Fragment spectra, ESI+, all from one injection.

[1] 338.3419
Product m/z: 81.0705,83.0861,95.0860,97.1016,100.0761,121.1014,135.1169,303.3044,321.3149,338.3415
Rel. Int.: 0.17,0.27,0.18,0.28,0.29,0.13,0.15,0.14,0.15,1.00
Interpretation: C22H44NO+; most likely C22H43NO as [M+H]+. No structure assigned. Class: Fatty Acyls. Confidence 0.97. Elutes at 9.2 min.

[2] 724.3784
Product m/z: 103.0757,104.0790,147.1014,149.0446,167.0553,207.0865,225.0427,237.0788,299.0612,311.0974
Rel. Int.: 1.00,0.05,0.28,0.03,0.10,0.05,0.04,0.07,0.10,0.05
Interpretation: Ranked ion formulas (unconfirmed): C33H58NO16+ (93% of fragment height). Elutes at 9.3 min.

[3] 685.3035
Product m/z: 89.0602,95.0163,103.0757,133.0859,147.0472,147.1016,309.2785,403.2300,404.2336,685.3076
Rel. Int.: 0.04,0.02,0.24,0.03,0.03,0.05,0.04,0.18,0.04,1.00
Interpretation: Small ions: 89.0602 C4H9O2+. Elutes at 9.3 min.

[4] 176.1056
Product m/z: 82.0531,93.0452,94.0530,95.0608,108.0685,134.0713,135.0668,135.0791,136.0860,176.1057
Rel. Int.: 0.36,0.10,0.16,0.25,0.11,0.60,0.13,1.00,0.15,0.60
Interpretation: Unknown. Elutes at 9.6 min.

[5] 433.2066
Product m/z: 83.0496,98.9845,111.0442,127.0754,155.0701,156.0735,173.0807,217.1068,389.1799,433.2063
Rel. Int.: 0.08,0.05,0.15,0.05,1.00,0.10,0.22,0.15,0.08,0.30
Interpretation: Tentatively 1,4,7,14,17,20-hexaoxacyclohexacosane-8,13,21,26-tetrone, O=C1CCCCC(=O)OCCOCCOC(=O)CCCCC(=O)OCCOCCO1 (C20H32O10, [M+H]+). Class: Carboxylic acids and derivatives. Confidence 0.67. Elutes at 9.7 min.
Chance of each structure for C20H32O10 [M+H]+: 1,4,7,14,17,20-hexaoxacyclohexacosane-8,13,21,26-tetrone, O=C1CCCCC(=O)OCCOCCOC(=O)CCCCC(=O)OCCOCCO1 67%; not listed 33%

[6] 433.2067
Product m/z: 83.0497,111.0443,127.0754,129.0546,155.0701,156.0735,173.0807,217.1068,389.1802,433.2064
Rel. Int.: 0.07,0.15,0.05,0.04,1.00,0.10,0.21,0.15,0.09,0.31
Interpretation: Fragments: 389.1802 C18H29O9+, 111.0443 C6H7O2+, 83.0497 C5H7O+. Tentatively 1,4,7,14,17,20-hexaoxacyclohexacosane-8,13,21,26-tetrone, O=C1CCCCC(=O)OCCOCCOC(=O)CCCCC(=O)OCCOCCO1 (C20H32O10, [M+H]+). Class: Carboxylic acids and derivatives. Confidence 0.67. Elutes at 10.2 min.
Chance of each structure for C20H32O10 [M+H]+: 1,4,7,14,17,20-hexaoxacyclohexacosane-8,13,21,26-tetrone, O=C1CCCCC(=O)OCCOCCOC(=O)CCCCC(=O)OCCOCCO1 67%; not listed 33%

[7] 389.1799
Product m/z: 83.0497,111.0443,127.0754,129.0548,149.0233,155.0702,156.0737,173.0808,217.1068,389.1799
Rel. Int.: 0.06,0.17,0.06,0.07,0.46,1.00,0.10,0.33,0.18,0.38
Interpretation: Fragments: 149.0233 C8H5O3+, 129.0548 C6H9O3+, 111.0443 C6H7O2+. Tentatively 1,4,7,14,17-pentaoxacyclotricosane-8,13,18,23-tetrone, O=C1CCCCC(=O)OCCOC(=O)CCCCC(=O)OCCOCCO1 (C18H28O9, [M+H]+). Confidence 0.65. Elutes at 10.2 min.
Chance of each structure for C18H28O9 [M+H]+: 1,4,7,14,17-pentaoxacyclotricosane-8,13,18,23-tetrone, O=C1CCCCC(=O)OCCOC(=O)CCCCC(=O)OCCOCCO1 65%; not listed 35%

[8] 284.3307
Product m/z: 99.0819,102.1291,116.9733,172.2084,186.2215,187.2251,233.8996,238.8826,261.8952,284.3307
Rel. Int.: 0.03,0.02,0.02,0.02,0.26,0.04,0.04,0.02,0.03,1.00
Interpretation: Best ion formula, uncertain: C19H42N+. A better scan would help confirm this. Confidence 0.81. Elutes at 10.5 min.

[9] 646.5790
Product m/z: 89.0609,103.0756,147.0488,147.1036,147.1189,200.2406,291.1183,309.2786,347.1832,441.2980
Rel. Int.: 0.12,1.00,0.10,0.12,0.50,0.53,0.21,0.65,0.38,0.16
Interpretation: Best ion formula, uncertain: C41H76NO4+. Elutes at 10.6 min.

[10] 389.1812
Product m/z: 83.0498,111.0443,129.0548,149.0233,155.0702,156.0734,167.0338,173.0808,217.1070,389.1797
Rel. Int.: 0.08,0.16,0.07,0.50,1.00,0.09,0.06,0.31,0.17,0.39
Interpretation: Tentatively 1,4,7,14,17-pentaoxacyclotricosane-8,13,18,23-tetrone, O=C1CCCCC(=O)OCCOC(=O)CCCCC(=O)OCCOCCO1 (C18H28O9, [M+H]+). Confidence 0.65. Elutes at 10.6 min.
Chance of each structure for C18H28O9 [M+H]+: 1,4,7,14,17-pentaoxacyclotricosane-8,13,18,23-tetrone, O=C1CCCCC(=O)OCCOC(=O)CCCCC(=O)OCCOCCO1 65%; not listed 35%

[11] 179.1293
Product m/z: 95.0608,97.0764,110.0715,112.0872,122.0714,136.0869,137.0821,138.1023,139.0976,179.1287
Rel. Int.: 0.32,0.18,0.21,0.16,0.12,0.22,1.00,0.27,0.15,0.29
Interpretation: The ion is C9H15N4+. A better scan would help confirm this. Confidence 0.97. Elutes at 10.6 min.

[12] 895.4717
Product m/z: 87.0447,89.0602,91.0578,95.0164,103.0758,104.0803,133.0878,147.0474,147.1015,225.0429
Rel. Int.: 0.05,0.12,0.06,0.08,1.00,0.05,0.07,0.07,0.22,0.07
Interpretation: Small ions: 89.0602 C4H9O2+, 87.0447 C4H7O2+. Elutes at 10.7 min.

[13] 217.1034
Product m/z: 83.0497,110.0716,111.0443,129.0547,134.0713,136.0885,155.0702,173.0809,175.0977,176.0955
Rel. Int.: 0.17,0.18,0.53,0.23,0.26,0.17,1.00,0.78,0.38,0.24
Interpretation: Not annotated. Elutes at 10.7 min.

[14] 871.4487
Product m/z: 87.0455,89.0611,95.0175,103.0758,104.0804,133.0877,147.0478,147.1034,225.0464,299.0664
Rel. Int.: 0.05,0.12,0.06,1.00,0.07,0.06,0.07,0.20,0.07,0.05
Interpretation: Small ions: 89.0611 C4H9O2+, 87.0455 C4H7O2+. Elutes at 10.7 min.

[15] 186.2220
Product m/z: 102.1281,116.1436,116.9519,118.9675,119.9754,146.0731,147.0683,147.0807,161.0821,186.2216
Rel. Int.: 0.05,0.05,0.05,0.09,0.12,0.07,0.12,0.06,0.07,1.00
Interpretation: Best ion formula, uncertain: C12H28N+. May be an in-source fragment. Elutes at 10.7 min.

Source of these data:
Organism: Homo sapiens
Acquired on: Q Exactive
Study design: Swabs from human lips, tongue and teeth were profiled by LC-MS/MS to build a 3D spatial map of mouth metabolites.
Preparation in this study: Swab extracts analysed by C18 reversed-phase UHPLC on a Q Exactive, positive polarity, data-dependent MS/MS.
Method: C18 RP-UHPLC, Q Exactive, positive mode
Material: mouth swab
Study: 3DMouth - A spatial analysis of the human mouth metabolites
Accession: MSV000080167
